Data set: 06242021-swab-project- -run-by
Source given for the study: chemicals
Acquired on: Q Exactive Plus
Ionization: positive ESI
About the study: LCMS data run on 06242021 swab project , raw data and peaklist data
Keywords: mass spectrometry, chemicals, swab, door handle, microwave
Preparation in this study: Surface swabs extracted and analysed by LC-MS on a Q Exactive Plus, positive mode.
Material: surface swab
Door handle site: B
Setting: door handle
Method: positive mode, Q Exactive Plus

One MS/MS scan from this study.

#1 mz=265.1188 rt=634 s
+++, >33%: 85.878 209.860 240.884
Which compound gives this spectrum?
Best ion formula, uncertain: C13H17N2O4+. This scan alone may not settle the call.
